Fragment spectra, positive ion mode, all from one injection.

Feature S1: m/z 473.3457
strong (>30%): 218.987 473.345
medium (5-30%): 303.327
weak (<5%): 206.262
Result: Tentative composition C24H50NaO7+. Another ion of the same compound would help confirm this. RT 6.0 min.

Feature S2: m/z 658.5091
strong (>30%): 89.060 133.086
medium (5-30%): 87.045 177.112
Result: Likely formula C33H68O11 ([M+NH4]+, ion C33H72NO11+). Class: Organooxygen compounds. Confidence 0.78. RT 6.0 min.
Structure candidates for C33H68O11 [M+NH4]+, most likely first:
  C13-Alcohol-10-ethoxylate, CCCCCCCCCCCCCOCCOCCOCCOCCOCCOCCOCCOCCOCCOCCO 0.23
  CCCCCCCCCCCC(C)OCCOCCOCCOCCOCCOCCOCCOCCOCCOCCO 0.20
  CC(C)CCCCCCCCCCOCCOCCOCCOCCOCCOCCOCCOCCOCCOCCO 0.05
  other 0.52
Assigned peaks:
  87.045: C4H7O2+
  89.060: C4H9O2+
  133.086: C6H13O3+
  177.112: C8H17O4+

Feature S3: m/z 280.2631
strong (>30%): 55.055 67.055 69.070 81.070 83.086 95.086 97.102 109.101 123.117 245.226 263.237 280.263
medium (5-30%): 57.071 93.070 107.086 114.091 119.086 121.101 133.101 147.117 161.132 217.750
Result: A weak lead: FA 18:2 amide, C18H33NO, [M+H]+. Confidence 0.66. RT 6.0 min.
Assigned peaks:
  55.055: C4H7+
  57.071: C4H9+
  67.055: C5H7+
  69.070: C5H9+
  81.070: C6H9+ loss of C12H25NO
  83.086: C6H11+ loss of C12H23NO
  93.070: C7H9+ loss of C11H25NO
  95.086: C7H11+ loss of C11H23NO
  97.102: C7H13+ loss of C11H21NO
  107.086: C8H11+ loss of C10H23NO
  109.101: C8H13+ loss of C10H21NO
  114.091: C6H12NO+ loss of C12H22
  119.086: C9H11+ loss of C9H23NO
  121.101: C9H13+ loss of C9H21NO
  123.117: C9H15+ loss of C9H19NO
  133.101: C10H13+ loss of C8H21NO
  147.117: C11H15+ loss of C7H19NO
  245.226: C18H29+ loss of H2O + NH3
  263.237: C18H31O+ loss of NH3
  280.263: C18H34NO+ (precursor)

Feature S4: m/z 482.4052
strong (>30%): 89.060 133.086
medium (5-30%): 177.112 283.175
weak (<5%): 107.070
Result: Likely formula C25H52O7 ([M+NH4]+, ion C25H56NO7+). Confidence 0.88. RT 6.0 min.
Structure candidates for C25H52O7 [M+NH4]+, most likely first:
  CCCCCCCCCCCCCOCCOCCOCCOCCOCCOCCO 0.27
  CCCCCCCCCCCC(C)OCCOCCOCCOCCOCCOCCO (in silico) 0.08
  other 0.65
Assigned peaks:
  107.070: C4H11O3+
  283.175: C12H27O7+ loss of C13H29N

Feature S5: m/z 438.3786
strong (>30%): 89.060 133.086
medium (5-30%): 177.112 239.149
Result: Likely formula C23H48O6 ([M+NH4]+, ion C23H52NO6+). Confidence 0.89. RT 6.0 min.
Structure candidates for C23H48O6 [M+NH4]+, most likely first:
  2-[2-[2-[2-(2-tridecoxyethoxy)ethoxy]ethoxy]ethoxy]ethanol, CCCCCCCCCCCCCOCCOCCOCCOCCOCCO 0.20
  CCCCCCCCCCCC(C)OCCOCCOCCOCCOCCO (in silico) 0.11
  other 0.69
Assigned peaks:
  239.149: C10H23O6+ loss of C13H29N

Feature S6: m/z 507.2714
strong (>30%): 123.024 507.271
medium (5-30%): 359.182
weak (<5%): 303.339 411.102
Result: The ion is C29H40NaO6+. Another ion of the same compound would help confirm this. RT 6.1 min.

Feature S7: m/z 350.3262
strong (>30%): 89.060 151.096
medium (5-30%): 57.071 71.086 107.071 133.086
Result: Tentatively 2-[2-(2-tridecoxyethoxy)ethoxy]ethanol, CCCCCCCCCCCCCOCCOCCOCCO or a related isomer (C19H40O4, [M+NH4]+). Confidence 0.57. RT 6.1 min.
Structure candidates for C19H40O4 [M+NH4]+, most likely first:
  2-[2-(2-tridecoxyethoxy)ethoxy]ethanol, CCCCCCCCCCCCCOCCOCCOCCO 0.57
  2-[2-[2-(11-methyldodecoxy)ethoxy]ethoxy]ethanol, CC(C)CCCCCCCCCCOCCOCCOCCO 0.07
  other 0.36
Assigned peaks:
  57.071: C4H9+
  71.086: C5H11+
  107.071: C4H11O3+
  151.096: C6H15O4+ loss of C13H29N

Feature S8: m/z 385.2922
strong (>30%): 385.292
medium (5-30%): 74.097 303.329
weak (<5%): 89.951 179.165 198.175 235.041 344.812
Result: Tentative composition C20H42NaO5+. Another ion of the same compound would help confirm this. RT 6.1 min.

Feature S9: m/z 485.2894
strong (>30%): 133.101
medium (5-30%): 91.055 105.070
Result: [M+H]+ of C29H40O6, probably CCCc1ccc(C2OC(C(O)CO)C3OC(c4ccc(CCC)cc4)OC(CCC)C3O2)cc1. Confidence 0.87. RT 6.1 min.
Structure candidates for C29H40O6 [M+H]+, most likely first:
  CCCc1ccc(C2OC(C(O)CO)C3OC(c4ccc(CCC)cc4)OC(CCC)C3O2)cc1 0.87
  other 0.13
Assigned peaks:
  91.055: C7H7+ benzyl/tropylium
  105.070: C8H9+
  133.101: C10H13+

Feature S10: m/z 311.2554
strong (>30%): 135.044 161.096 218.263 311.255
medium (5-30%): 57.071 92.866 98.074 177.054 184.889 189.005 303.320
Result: The ion is C17H36NaO3+. Another ion of the same compound would help confirm this. RT 6.1 min.

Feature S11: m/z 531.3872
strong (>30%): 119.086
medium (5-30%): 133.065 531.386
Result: Likely formula C27H56O8 ([M+Na]+, ion C27H56NaO8+). Another ion of the same compound would help confirm this. Confidence 0.86. RT 6.1 min.
Assigned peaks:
  119.086: C9H11+
  133.065: C9H9O+
  531.386: C27H56NaO8+ (precursor)

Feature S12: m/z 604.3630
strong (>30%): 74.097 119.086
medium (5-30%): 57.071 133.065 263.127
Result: Tentative formulas, best first: C37H50NO6+ (score 0.64, explains 63%). Under C37H50NO6+: fragments: 263.127 C15H19O4+, 133.065 C9H9O+, 119.086 C9H11+, 74.097 C4H12N+, 57.071 C4H9+. RT 6.1 min.

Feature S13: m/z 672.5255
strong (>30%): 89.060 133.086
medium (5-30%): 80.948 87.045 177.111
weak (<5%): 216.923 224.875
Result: Likely formula C34H70O11 ([M+NH4]+, ion C34H74NO11+). Confidence 0.89. RT 6.2 min.
Structure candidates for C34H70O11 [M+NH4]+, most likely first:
  CCCCCCCCCCCCCCOCCOCCOCCOCCOCCOCCOCCOCCOCCOCCO 0.28
  CCCCCCCCCCCCC(C)OCCOCCOCCOCCOCCOCCOCCOCCOCCOCCO (in silico) 0.05
  other 0.67
Assigned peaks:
  87.045: C4H7O2+
  89.060: C4H9O2+
  133.086: C6H13O3+
  177.111: C8H17O4+

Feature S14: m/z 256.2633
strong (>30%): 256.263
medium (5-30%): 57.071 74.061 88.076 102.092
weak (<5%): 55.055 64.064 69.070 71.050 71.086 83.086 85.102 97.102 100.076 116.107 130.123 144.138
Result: Likely Palmitamide, CCCCCCCCCCCCCCCC(N)=O or a close isomer (C16H33NO, [M+H]+). Confidence 0.88. RT 6.2 min.
Structure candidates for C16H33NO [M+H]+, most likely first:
  Palmitamide, CCCCCCCCCCCCCCCC(N)=O 0.88
  other 0.12
Assigned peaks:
  55.055: C4H7+
  57.071: C4H9+ loss of C12H25NO
  69.070: C5H9+ loss of C11H25NO
  71.050: C4H7O+ loss of C12H27N
  71.086: C5H11+ loss of C11H23NO
  74.061: C3H8NO+ loss of C13H26
  83.086: C6H11+ loss of C10H23NO
  85.102: C6H13+ loss of C10H21NO
  88.076: C4H10NO+ loss of C12H24
  97.102: C7H13+ loss of C9H21NO
  100.076: C5H10NO+ loss of C11H24
  102.092: C5H12NO+ loss of C11H22
  116.107: C6H14NO+ loss of C10H20
  130.123: C7H16NO+ loss of C9H18
  144.138: C8H18NO+ loss of C8H16
  256.263: C16H34NO+ (precursor)

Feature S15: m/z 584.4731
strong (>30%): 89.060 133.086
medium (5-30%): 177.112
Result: Tentatively CCCCCCCCCCCCCCOCCOCCOCCOCCOCCOCCOCCOCCO or a related isomer (C30H62O9, [M+NH4]+). Confidence 0.60. RT 6.2 min.
Structure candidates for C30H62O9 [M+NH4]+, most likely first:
  CCCCCCCCCCCCCCOCCOCCOCCOCCOCCOCCOCCOCCO 0.60
  other 0.40
Assigned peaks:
  89.060: C4H9O2+
  133.086: C6H13O3+
  177.112: C8H17O4+

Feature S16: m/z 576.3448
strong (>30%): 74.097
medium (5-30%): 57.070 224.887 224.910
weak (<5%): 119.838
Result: Low-mass fragments fit 74.097 C4H12N+. Tentative formulas, best first: C32H51NO6P+ (score 0.14, explains 47%). RT 6.2 min.

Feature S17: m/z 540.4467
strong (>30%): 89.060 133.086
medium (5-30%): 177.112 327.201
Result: Tentatively CCCCCCCCCCCCCCOCCOCCOCCOCCOCCOCCOCCO or a related isomer (C28H58O8, [M+NH4]+). Confidence 0.60. RT 6.2 min.
Structure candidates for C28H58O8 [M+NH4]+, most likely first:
  CCCCCCCCCCCCCCOCCOCCOCCOCCOCCOCCOCCO 0.60
  other 0.40
Assigned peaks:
  327.201: C14H31O8+

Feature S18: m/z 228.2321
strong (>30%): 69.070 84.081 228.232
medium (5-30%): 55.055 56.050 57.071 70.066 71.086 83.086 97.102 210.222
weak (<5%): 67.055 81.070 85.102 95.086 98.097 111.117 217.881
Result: Likely formula C14H29NO ([M+H]+, ion C14H30NO+). Confidence 0.87. RT 6.2 min.
Assigned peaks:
  55.055: C4H7+ loss of C10H23NO
  56.050: C3H6N+ loss of C11H24O
  57.071: C4H9+ loss of C10H21NO
  67.055: C5H7+ loss of C9H23NO
  69.070: C5H9+ loss of C9H21NO
  70.066: C4H8N+ loss of C10H22O
  71.086: C5H11+ loss of C9H19NO
  81.070: C6H9+ loss of C8H21NO
  83.086: C6H11+ loss of C8H19NO
  84.081: C5H10N+ loss of C9H20O
  85.102: C6H13+ loss of C8H17NO
  95.086: C7H11+ loss of C7H19NO
  97.102: C7H13+ loss of C7H17NO
  98.097: C6H12N+ loss of C8H18O
  111.117: C8H15+ loss of C6H15NO
  210.222: C14H28N+ loss of H2O
  228.232: C14H30NO+ (precursor)

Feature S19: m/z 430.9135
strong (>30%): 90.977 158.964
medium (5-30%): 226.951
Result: Reads as salt cluster ion (C6H6O12Na7+). Confidence 0.84. RT 6.2 min.

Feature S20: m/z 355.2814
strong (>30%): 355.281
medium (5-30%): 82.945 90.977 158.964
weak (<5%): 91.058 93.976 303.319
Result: The ion is C19H40NaO4+. Another ion of the same compound would help confirm this. RT 6.2 min.

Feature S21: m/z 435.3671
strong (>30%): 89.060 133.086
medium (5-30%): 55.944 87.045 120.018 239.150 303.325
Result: Tentatively CCCCCCCCCCCCCCOCCOCCOCCOCCOCCO or a related isomer (C24H50O6, [M+H]+). Confidence 0.51. RT 6.2 min.
Structure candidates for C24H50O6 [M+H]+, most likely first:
  CCCCCCCCCCCCCCOCCOCCOCCOCCOCCO 0.51
  CCCCCCCCCCCCC(C)OCCOCCOCCOCCOCCO (in silico) 0.03
  other 0.46
Assigned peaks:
  239.150: C10H23O6+ loss of C14H28

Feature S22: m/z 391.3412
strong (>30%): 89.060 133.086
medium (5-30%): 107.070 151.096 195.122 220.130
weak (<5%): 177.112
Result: Likely 2-[2-[2-(2-tetradecoxyethoxy)ethoxy]ethoxy]ethanol, CCCCCCCCCCCCCCOCCOCCOCCOCCO or a close isomer (C22H46O5, [M+H]+). Confidence 0.72. RT 6.2 min.
Structure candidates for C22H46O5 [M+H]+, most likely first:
  2-[2-[2-(2-tetradecoxyethoxy)ethoxy]ethoxy]ethanol, CCCCCCCCCCCCCCOCCOCCOCCOCCO 0.72
  other 0.28
Assigned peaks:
  107.070: C4H11O3+
  151.096: C6H15O4+
  195.122: C8H19O5+ loss of C14H28

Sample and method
Organism: Escherichia coli
Instrument: Q Exactive HF
Study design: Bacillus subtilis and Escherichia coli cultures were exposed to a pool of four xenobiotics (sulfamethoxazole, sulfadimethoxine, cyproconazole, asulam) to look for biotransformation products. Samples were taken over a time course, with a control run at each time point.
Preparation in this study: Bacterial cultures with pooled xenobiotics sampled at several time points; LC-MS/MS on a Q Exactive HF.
This injection: method: Q Exactive HF; treatment: control (no xenobiotics); time: time point 5
Dataset: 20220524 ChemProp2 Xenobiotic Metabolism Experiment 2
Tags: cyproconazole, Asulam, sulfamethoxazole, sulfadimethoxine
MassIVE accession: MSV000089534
